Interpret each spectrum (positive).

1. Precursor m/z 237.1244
strong (>30%): 120.0811 [C8H10N+] 166.0870 [C9H12NO2+ loss of C3H5NO]
medium (5-30%): 84.0801 [C5H10N+] 86.0964 [C5H12N+] 110.0728 116.0717 121.0840 135.0298 167.0907 173.1256 175.1205 191.1220 201.1237 237.1249 [precursor]
Result: Tentatively Ala-phe, CC(N)C(=O)NC(Cc1ccccc1)C(=O)O or a related isomer (C12H16N2O3, [M+H]+). This scan alone may not settle the call. Observed at 2.5 min.
Ranked candidates for C12H16N2O3 [M+H]+: 0.29 Ala-phe, CC(N)C(=O)NC(Cc1ccccc1)C(=O)O; 0.19 beta-Ala-Phe, NCCC(=O)NC(Cc1ccccc1)C(=O)O; 0.52 none of these

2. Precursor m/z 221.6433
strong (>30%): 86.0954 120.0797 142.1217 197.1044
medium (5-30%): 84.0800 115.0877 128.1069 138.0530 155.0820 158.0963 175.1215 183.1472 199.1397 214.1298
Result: Unassigned. Observed at 2.5 min.

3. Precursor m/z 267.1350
strong (>30%): 120.0806 [C8H10N+] 166.0865 [C9H12NO2+]
medium (5-30%): 84.0795 103.0539 [C8H7+] 121.0825 147.1126 [C6H15N2O2+] 177.1039 221.1308 244.1675 267.1347 [precursor]
weak (<5%): 157.0959 167.0906 222.1363 249.1251
Result: Ion C13H19N2O4+, likely [M+H]+ of C13H18N2O4; structure open. This scan alone may not settle the call. Observed at 2.5 min.
Ranked candidates for C13H18N2O4 [M+H]+: 0.29 H-Thr-Phe-OH, CC(O)C(N)C(=O)NC(Cc1ccccc1)C(=O)O; 0.03 2-(2-hydroxypropylcarbamoylamino)-3-phenylpropanoic acid, CC(O)CNC(=O)NC(Cc1ccccc1)C(=O)O; 0.68 none of these

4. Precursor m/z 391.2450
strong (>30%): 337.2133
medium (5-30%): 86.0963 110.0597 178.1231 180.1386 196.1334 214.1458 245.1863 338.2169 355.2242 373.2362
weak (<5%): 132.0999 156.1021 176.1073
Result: Ion C18H35N2O7+, likely [M+H]+ of C18H34N2O7; structure open. Observed at 2.7 min.

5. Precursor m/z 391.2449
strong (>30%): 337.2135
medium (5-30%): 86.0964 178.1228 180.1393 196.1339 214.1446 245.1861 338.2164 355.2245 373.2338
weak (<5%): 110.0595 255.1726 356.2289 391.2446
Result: Ion C18H35N2O7+, likely [M+H]+ of C18H34N2O7; structure open. Observed at 2.8 min.

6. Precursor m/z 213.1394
strong (>30%): 105.0698 [C8H9+] 195.0918 213.1398 [precursor]
medium (5-30%): 79.0507 106.0725 115.0538 [C9H7+ loss of C5H10N2] 196.0942
weak (<5%): 77.0376 103.0564 107.0511 110.0698 140.0480 140.0653 167.0601
Result: Ion C14H17N2+, likely [M+H]+ of C14H16N2; structure open. Observed at 2.8 min.

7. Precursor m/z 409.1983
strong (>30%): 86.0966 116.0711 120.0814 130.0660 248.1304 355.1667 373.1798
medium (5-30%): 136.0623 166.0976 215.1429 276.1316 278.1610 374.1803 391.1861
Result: Ion formula C20H29N2O7+; adduct and structure open. This scan alone may not settle the call. Observed at 2.8 min.

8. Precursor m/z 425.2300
strong (>30%): 371.1976 [C21H27N2O4+ loss of 3 H2O]
medium (5-30%): 86.0959 [C5H12N+] 116.0710 [C5H10NO2+] 120.0807 [C8H10N+] 170.0971 [C12H12N+] 178.1228 [C11H16NO+] 180.1397 192.1027 [C11H14NO2+] 214.1449 290.1673 372.2027 389.2114 407.2162 [C21H31N2O6+ loss of H2O] 423.2091
Result: Ion C21H33N2O7+, likely [M+H]+ of C21H32N2O7; structure open. This scan alone may not settle the call. Observed at 2.8 min.

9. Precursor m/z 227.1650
strong (>30%): 99.0426 109.1006 [C8H13+] 123.0811 [C8H11O+] 125.0956 [C8H13O+] 127.1126 [C8H15O+] 151.1121 [C10H15O+ loss of C3H8O2] 209.1550 227.1641 [precursor]
medium (5-30%): 95.0841 149.1346 167.1434 [C11H19O+ loss of C2H4O2] 169.1205 191.1448 210.1571
Result: Ion C13H23O3+, likely [M+H]+ of C13H22O3; structure open. This scan alone may not settle the call. Observed at 2.9 min.

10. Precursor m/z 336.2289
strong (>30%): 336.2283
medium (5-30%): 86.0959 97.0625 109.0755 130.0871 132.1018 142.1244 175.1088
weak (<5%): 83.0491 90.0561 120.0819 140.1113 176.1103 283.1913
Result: Small ions: 132.1018 C6H14NO2+, 109.0755 C6H9N2+, 86.0959 C5H12N+, 83.0491 C5H7O+. Commonly read as 86.0959 (leucine or isoleucine immonium), though other structures fit. Observed at 2.9 min.

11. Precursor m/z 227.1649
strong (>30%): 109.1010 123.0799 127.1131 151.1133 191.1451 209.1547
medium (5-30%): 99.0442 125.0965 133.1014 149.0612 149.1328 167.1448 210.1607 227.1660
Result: Ion formula C13H23O3+; adduct and structure open. This scan alone may not settle the call. Observed at 2.9 min.

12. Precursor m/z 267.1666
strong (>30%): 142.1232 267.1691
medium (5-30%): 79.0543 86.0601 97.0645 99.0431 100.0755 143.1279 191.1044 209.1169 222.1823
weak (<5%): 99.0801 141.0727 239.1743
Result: Small ions: 100.0755 C5H10NO+, 97.0645 C6H9O+, 86.0601 C4H8NO+. Observed at 3.0 min.

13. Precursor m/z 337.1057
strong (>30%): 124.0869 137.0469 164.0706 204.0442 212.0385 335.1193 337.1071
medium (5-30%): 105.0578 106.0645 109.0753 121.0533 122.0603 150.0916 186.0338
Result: Small ions: 150.0916 C9H12NO+, 124.0869 C6H10N3+, 122.0603 C7H8NO+, 109.0753 C6H9N2+, 106.0645 C7H8N+. Observed at 3.0 min.

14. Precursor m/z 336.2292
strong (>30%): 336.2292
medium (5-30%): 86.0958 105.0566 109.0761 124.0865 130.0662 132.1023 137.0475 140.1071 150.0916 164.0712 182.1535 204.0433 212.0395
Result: Formula candidates: C18H30N3O3+ (score 0.42, explains 63%). Small ions: 150.0916 C9H12NO+, 140.1071 C8H14NO+, 132.1023 C6H14NO2+, 124.0865 C6H10N3+, 109.0761 C6H9N2+, 86.0958 C5H12N+. Commonly read as 86.0958 (leucine or isoleucine immonium), though other structures fit. Observed at 3.0 min.

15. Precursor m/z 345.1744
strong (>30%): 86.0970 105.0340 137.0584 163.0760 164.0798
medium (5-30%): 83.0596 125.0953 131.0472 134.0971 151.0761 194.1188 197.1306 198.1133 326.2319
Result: No annotation. Observed at 3.0 min.

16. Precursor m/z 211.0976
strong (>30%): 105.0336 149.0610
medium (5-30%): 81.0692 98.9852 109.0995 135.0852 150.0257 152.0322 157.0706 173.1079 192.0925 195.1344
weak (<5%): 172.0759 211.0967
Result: Tentative composition C11H15O4+. Observed at 3.0 min.

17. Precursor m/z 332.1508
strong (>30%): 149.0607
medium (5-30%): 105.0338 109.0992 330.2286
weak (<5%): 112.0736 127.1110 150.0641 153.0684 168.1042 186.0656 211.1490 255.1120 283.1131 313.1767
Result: Ion formula C18H22NO5+; adduct and structure open. This scan alone may not settle the call. Observed at 3.0 min.

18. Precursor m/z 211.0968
strong (>30%): 105.0328 [C7H5O+] 149.0593 [C9H9O2+ loss of C2H6O2]
medium (5-30%): 93.0655 99.0449 [C5H7O2+] 99.0822 107.0493 [C7H7O+] 111.0443 [C6H7O2+] 117.0641 131.0836 150.0607 151.0709 167.1059 [C10H15O2+ loss of CO2] 168.0368 193.1281
Result: Ion C11H15O4+, likely [M+H]+ of C11H14O4; structure open. Observed at 3.0 min.
Ranked candidates for C11H14O4 [M+H]+: 0.38 2-(2-Hydroxyethoxy)ethyl benzoate, O=C(OCCOCCO)c1ccccc1; 0.62 none of these

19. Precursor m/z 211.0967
strong (>30%): 105.0332 [C7H5O+ benzoyl] 149.0601 [C9H9O2+ (*CCOC(=O)c1ccccc1)]
medium (5-30%): 77.0380 [C6H5+ phenyl] 106.0370 150.0633
Result: [M+H]+ of C11H14O4, probably 2-(2-Hydroxyethoxy)ethyl benzoate, O=C(OCCOCCO)c1ccccc1. Likely class: Benzene and substituted derivatives. Observed at 3.1 min.
Ranked candidates for C11H14O4 [M+H]+: 0.76 2-(2-Hydroxyethoxy)ethyl benzoate, O=C(OCCOCCO)c1ccccc1; 0.24 none of these

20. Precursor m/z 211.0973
strong (>30%): 105.0333 [C7H5O+ benzoyl] 149.0603 [C9H9O2+ (*CCOC(=O)c1ccccc1)]
medium (5-30%): 150.0633
weak (<5%): 106.0368
Result: [M+H]+ of C11H14O4, probably 2-(2-Hydroxyethoxy)ethyl benzoate, O=C(OCCOCCO)c1ccccc1. Observed at 3.1 min.
Ranked candidates for C11H14O4 [M+H]+: 0.76 2-(2-Hydroxyethoxy)ethyl benzoate, O=C(OCCOCCO)c1ccccc1; 0.24 none of these

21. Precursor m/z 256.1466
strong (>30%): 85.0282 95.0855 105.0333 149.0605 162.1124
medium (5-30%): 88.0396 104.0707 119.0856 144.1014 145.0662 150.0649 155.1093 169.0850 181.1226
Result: Small ions: 119.0856 C9H11+, 95.0855 C7H11+. Observed at 3.1 min.

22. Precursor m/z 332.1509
strong (>30%): 149.0602 [C9H9O2+]
medium (5-30%): 105.0333 [C7H5O+] 150.0636
weak (<5%): 77.0368 84.0818 85.0280 96.0820 129.0658 143.0709 143.0838 151.0693 259.1685
Result: Ion formula C18H22NO5+; adduct and structure open. This scan alone may not settle the call. Observed at 3.1 min.

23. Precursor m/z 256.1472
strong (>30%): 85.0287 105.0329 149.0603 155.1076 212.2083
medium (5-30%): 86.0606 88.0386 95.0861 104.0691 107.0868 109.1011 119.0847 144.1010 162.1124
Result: Small ions: 109.1011 C8H13+, 95.0861 C7H11+, 86.0606 C4H8NO+. Observed at 3.1 min.

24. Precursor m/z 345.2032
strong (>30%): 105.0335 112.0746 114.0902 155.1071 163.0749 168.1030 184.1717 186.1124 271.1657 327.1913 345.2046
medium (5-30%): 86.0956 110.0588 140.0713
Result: Mass differences fit H2O to 327.1913. Small ions: 155.1071 C9H15O2+. Observed at 3.2 min.

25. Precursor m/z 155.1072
strong (>30%): 95.0854 [C7H11+ loss of C2H4O2] 109.1001 119.0870 137.0965 [C9H13O+ loss of H2O] 155.1062 [precursor]
medium (5-30%): 83.0489 [C5H7O+ loss of C4H8O] 85.0267 95.0475 99.0444 [C5H7O2+ loss of C4H8] 99.0799 [C6H11O+ loss of C3H4O] 101.0620 113.0593 [C6H9O2+ loss of C3H6] 113.9657 127.1114 [C8H15O+ loss of CO]
Result: Ion C9H15O2+, likely [M+H]+ of C9H14O2; structure open. This scan alone may not settle the call. Observed at 3.2 min.

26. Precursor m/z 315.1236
strong (>30%): 105.0333 [C7H5O+ benzoyl] 149.0599 [C9H9O2+ (*CCOC(=O)c1ccccc1)]
medium (5-30%): 150.0637 158.0972
weak (<5%): 85.0263 95.0848 99.0425 135.0809 176.0496 191.1129 231.1360 233.1243 299.1567 313.2175
Result: [M+H]+ of C18H18O5, probably Diethylene glycol dibenzoate, O=C(OCCOCCOC(=O)c1ccccc1)c1ccccc1. This scan alone may not settle the call. Observed at 3.2 min.
Ranked candidates for C18H18O5 [M+H]+: 0.73 Diethylene glycol dibenzoate, O=C(OCCOCCOC(=O)c1ccccc1)c1ccccc1; 0.27 none of these

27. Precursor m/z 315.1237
strong (>30%): 105.0329 [C7H5O+ benzoyl] 149.0600 [C9H9O2+ (*CCOC(=O)c1ccccc1)]
medium (5-30%): 85.0281 [C4H5O2+] 95.0860 [C7H11+] 150.0631
weak (<5%): 99.0807 106.0345 117.0712 121.0663 135.0803 142.0598 144.0825 243.1843 267.0657
Result: [M+H]+ of C18H18O5, probably Diethylene glycol dibenzoate, O=C(OCCOCCOC(=O)c1ccccc1)c1ccccc1. Observed at 3.2 min.
Ranked candidates for C18H18O5 [M+H]+: 0.80 Diethylene glycol dibenzoate, O=C(OCCOCCOC(=O)c1ccccc1)c1ccccc1; 0.20 none of these

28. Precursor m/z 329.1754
strong (>30%): 149.0597 [C9H9O2+]
medium (5-30%): 79.0522 84.0804 85.0281 [C4H5O2+] 95.0858 [C7H11+] 105.0303 123.0808 [C8H11O+] 128.0735 145.0722 155.1051 184.1360 275.2047 297.1672
weak (<5%): 93.0678
Result: Ion C20H25O4+, likely [M+H]+ of C20H24O4; structure open. Observed at 3.2 min.

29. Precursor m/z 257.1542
strong (>30%): 81.0703 [C6H9+] 85.0281 [C4H5O2+] 162.1118
medium (5-30%): 79.0537 [C6H7+] 83.0867 88.0388 95.0862 [C7H11+] 107.0838 135.1164 [C10H15+] 148.0905 169.1118 193.1216 [C12H17O2+ loss of C5H4] 197.1302 249.1340
Result: Tentative composition C17H21O2+. Observed at 3.2 min.

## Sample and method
Species: Homo sapiens
Mass spectrometer: maXis
Clinical group: rotavirus vaccine non-responder
Extract: ethanol extraction
Material: stool
Recent antibiotic use: <1 month
Study: CMI - UVA Fecal Metabolomics 10.11.2018
MassIVE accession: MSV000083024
